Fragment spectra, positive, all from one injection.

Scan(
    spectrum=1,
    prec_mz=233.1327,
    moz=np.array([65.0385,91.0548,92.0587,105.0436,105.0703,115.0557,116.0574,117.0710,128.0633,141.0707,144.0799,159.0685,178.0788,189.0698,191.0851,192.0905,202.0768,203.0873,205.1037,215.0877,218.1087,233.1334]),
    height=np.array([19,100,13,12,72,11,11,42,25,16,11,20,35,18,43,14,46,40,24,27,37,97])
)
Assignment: Losses from the precursor: C3H6 to 191.0851. Ion formula C18H17+; adduct and structure open. This scan alone may not settle the call. Retention 11.3 min.
Ranked candidates: C=CC=C1c2ccccc2CCc2ccccc21 as [M+H]+, p=9%; OCCC=C1c2ccccc2CCc2ccccc21 as [M+H-H2O]+, p=3%; none of these, p=88%

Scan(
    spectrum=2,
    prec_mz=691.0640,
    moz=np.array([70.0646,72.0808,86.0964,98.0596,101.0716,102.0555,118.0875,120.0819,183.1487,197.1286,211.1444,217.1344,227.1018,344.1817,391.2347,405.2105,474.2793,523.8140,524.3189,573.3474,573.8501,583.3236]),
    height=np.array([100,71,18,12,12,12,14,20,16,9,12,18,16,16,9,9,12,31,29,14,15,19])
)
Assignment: By mass alone: 102.0555 C4H8NO2+, 101.0716 C4H9N2O+, 86.0964 C5H12N+, 72.0808 C4H10N+, 70.0646 C4H8N+. Commonly read as 86.0964 (leucine or isoleucine immonium), 70.0646 (proline immonium), though other structures fit. Retention 11.2 min.

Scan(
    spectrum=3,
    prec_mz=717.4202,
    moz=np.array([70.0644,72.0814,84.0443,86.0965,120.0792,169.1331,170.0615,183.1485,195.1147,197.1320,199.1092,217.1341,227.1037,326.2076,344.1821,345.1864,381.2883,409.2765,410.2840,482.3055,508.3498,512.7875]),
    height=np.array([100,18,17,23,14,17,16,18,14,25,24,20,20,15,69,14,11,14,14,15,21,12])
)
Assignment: By mass alone: 86.0965 C5H12N+, 84.0443 C4H6NO+, 72.0814 C4H10N+. Commonly read as 86.0965 (leucine or isoleucine immonium), 84.0443 (glutamate or glutamine fragment), though other structures fit. Retention 11.2 min.

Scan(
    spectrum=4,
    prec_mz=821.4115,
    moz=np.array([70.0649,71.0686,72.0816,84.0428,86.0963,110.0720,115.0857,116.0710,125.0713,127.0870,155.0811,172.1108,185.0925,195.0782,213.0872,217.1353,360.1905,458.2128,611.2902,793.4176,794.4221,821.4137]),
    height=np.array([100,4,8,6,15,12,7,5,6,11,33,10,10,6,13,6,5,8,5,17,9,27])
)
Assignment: Losses from the precursor: CO to 793.4176. By mass alone: 127.0870 C6H11N2O+, 125.0713 C6H9N2O+, 116.0710 C5H10NO2+, 86.0963 C5H12N+, 70.0649 C4H8N+. Commonly read as 86.0963 (leucine or isoleucine immonium), 70.0649 (proline immonium), though other structures fit. Retention 11.2 min.

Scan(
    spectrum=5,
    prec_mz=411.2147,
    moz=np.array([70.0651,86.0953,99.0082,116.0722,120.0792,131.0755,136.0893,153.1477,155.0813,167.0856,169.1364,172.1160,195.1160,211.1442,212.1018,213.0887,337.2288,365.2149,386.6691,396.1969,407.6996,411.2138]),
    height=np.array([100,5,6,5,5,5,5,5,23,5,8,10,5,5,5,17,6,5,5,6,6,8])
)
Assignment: Ion formula probably C21H27N6O3+. Retention 11.3 min.

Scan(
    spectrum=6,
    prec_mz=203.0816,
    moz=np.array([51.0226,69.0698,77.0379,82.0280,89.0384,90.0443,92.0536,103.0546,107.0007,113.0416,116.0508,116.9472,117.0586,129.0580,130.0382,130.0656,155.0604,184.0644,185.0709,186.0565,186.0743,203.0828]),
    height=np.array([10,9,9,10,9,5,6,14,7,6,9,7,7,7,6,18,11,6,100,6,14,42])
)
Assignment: Losses from the precursor: H2O to 185.0709. Tentatively Vasicinone, O=c1c2ccccc2nc2n1CCC2O (C11H10N2O2, [M+H]+). Retention 11.3 min.
Ranked candidates for C11H10N2O2 [M+H]+: Vasicinone, O=c1c2ccccc2nc2n1CCC2O, p=58%; none of these, p=42%

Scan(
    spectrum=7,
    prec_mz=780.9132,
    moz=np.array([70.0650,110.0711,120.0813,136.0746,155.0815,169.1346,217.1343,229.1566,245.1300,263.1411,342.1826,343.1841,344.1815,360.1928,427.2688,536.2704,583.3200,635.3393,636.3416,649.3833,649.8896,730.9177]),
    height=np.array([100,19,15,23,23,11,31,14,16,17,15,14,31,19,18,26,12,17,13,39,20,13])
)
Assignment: By mass alone: 155.0815 C7H11N2O2+, 120.0813 C8H10N+, 110.0711 C5H8N3+, 70.0650 C4H8N+. Commonly read as 120.0813 (phenylalanine immonium), 110.0711 (histidine immonium), 70.0650 (proline immonium), though other structures fit. Retention 11.3 min.

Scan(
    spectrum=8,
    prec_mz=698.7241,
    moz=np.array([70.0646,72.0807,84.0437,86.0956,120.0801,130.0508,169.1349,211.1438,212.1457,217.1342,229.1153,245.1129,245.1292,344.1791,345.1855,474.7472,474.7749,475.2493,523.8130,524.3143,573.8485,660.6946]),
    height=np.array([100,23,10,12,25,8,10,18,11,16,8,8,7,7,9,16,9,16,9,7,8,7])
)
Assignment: By mass alone: 72.0807 C4H10N+. Retention 11.2 min.

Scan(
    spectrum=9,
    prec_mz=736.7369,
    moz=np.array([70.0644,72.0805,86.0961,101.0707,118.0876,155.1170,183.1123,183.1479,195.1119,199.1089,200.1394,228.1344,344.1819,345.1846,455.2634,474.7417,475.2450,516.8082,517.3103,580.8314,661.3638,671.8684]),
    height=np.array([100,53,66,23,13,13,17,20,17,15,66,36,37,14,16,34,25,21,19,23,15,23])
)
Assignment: By mass alone: 101.0707 C4H9N2O+, 86.0961 C5H12N+, 72.0805 C4H10N+. Commonly read as 86.0961 (leucine or isoleucine immonium), though other structures fit. Retention 11.2 min.

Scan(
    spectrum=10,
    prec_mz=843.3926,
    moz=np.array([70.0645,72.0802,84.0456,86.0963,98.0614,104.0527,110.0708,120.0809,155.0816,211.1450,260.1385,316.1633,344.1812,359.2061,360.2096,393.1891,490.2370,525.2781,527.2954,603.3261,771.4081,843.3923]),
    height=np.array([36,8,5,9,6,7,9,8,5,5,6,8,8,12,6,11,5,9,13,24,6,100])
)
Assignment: By mass alone: 155.0816 C7H11N2O2+, 120.0809 C8H10N+, 110.0708 C5H8N3+, 86.0963 C5H12N+. Commonly read as 120.0809 (phenylalanine immonium), 110.0708 (histidine immonium), 86.0963 (leucine or isoleucine immonium), though other structures fit. Retention 11.2 min.

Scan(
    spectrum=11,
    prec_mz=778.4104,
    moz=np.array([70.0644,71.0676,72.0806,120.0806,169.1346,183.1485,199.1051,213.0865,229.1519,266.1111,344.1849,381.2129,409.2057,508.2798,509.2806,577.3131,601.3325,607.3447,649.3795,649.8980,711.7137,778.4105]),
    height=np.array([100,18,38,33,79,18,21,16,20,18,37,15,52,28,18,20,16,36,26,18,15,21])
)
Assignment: By mass alone: 120.0806 C8H10N+, 72.0806 C4H10N+. Commonly read as 120.0806 (phenylalanine immonium), though other structures fit. Retention 11.3 min.

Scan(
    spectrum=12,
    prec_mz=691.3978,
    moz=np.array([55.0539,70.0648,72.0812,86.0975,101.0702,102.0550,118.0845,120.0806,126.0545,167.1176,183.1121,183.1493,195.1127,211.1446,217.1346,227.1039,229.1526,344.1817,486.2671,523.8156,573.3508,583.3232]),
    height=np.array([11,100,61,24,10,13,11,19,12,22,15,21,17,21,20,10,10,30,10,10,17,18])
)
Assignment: By mass alone: 120.0806 C8H10N+, 102.0550 C4H8NO2+, 72.0812 C4H10N+, 70.0648 C4H8N+, 55.0539 C4H7+. Commonly read as 120.0806 (phenylalanine immonium), 70.0648 (proline immonium), though other structures fit. Retention 11.2 min.

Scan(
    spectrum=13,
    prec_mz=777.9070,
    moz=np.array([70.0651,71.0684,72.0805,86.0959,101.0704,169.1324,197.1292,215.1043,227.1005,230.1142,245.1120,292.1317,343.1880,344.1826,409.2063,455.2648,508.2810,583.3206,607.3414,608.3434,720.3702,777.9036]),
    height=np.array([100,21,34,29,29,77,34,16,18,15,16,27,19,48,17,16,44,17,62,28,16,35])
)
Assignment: By mass alone: 86.0959 C5H12N+, 72.0805 C4H10N+, 70.0651 C4H8N+. Commonly read as 86.0959 (leucine or isoleucine immonium), 70.0651 (proline immonium), though other structures fit. Retention 11.4 min.

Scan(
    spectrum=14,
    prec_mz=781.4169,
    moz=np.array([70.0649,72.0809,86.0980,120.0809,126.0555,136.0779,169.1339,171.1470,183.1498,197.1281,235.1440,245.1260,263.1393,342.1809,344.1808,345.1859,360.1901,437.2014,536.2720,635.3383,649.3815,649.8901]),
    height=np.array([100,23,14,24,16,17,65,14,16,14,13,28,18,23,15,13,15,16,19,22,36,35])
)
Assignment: By mass alone: 169.1339 C9H17N2O+, 126.0555 C6H8NO2+, 120.0809 C8H10N+, 72.0809 C4H10N+, 70.0649 C4H8N+. Commonly read as 120.0809 (phenylalanine immonium), 70.0649 (proline immonium), though other structures fit. Retention 11.3 min.

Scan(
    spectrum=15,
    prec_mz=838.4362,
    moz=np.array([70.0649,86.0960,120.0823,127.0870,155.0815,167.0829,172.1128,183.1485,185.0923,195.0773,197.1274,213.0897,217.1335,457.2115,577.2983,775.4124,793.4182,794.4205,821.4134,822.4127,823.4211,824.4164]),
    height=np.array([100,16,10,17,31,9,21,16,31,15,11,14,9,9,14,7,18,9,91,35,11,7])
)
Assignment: By mass alone: 172.1128 C12H14N+, 155.0815 C7H11N2O2+, 127.0870 C6H11N2O+, 86.0960 C5H12N+, 70.0649 C4H8N+. Commonly read as 86.0960 (leucine or isoleucine immonium), 70.0649 (proline immonium), though other structures fit. Retention 11.3 min.

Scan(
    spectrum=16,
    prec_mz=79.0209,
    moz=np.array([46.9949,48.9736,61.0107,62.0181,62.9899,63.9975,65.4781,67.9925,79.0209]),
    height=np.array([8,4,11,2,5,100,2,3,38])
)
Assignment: Losses from the precursor: H2O to 61.0107. Likely Dimethyl sulfoxide, C[S+](C)[O-] (C2H6OS, [M+H]+). Retention 11.4 min.
Ranked candidates for C2H6OS [M+H]+: Dimethyl sulfoxide, C[S+](C)[O-], p=78%; none of these, p=22%

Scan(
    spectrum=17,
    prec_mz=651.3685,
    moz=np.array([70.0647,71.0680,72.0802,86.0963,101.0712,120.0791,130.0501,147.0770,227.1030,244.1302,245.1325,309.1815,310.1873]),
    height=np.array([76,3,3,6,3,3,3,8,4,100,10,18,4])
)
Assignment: Ion formula probably C31H51N6O9+. Retention 11.3 min.

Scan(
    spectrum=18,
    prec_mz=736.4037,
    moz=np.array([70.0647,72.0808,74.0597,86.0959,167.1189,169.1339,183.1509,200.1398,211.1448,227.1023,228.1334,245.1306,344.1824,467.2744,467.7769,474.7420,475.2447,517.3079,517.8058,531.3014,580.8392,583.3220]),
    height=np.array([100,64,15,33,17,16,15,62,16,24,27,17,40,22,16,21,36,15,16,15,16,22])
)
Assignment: By mass alone: 169.1339 C9H17N2O+, 86.0959 C5H12N+, 74.0597 C3H8NO+, 72.0808 C4H10N+, 70.0647 C4H8N+. Commonly read as 86.0959 (leucine or isoleucine immonium), 70.0647 (proline immonium), though other structures fit. Retention 11.2 min.

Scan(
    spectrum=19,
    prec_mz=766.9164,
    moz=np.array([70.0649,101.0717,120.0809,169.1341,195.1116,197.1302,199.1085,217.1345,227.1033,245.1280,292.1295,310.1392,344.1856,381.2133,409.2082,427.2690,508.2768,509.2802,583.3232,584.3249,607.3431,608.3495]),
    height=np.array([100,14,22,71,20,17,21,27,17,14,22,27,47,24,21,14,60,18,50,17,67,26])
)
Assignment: By mass alone: 169.1341 C9H17N2O+, 120.0809 C8H10N+, 101.0717 C4H9N2O+, 70.0649 C4H8N+. Commonly read as 120.0809 (phenylalanine immonium), 70.0649 (proline immonium), though other structures fit. Retention 11.4 min.

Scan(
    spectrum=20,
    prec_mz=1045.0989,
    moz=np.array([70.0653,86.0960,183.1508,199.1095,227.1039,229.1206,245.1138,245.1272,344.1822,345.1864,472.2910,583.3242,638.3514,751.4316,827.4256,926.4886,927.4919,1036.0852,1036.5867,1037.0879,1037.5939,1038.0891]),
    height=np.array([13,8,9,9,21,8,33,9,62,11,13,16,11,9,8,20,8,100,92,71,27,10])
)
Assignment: By mass alone: 86.0960 C5H12N+, 70.0653 C4H8N+. Retention 11.2 min.

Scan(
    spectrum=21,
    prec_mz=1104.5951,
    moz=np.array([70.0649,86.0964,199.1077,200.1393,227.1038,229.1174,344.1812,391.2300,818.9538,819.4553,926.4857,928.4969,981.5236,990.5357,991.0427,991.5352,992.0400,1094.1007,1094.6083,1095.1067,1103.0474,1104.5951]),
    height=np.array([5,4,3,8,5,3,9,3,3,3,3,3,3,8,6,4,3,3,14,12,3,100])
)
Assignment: By mass alone: 86.0964 C5H12N+, 70.0649 C4H8N+. Commonly read as 86.0964 (leucine or isoleucine immonium), 70.0649 (proline immonium), though other structures fit. Retention 11.2 min.

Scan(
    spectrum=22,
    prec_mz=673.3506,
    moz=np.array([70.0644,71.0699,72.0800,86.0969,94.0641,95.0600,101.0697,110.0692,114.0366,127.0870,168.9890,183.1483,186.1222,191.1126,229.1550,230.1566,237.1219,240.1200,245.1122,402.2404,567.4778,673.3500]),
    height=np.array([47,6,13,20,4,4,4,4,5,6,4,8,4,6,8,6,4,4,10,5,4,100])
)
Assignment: Ion formula probably C31H50N6NaO9+. Another ion of the same compound would help confirm this. Retention 11.3 min.

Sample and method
Source: Pseudomonas aeruginosa
MS platform: timsTOF Pro
Sample: strain: isolate CH4528; medium: LB medium; material: bacterial cell pellet; extract: methanol; method: reversed-phase C18 LC-MS, ESI positive, timsTOF Pro; time: grown to OD600 about 2
Project: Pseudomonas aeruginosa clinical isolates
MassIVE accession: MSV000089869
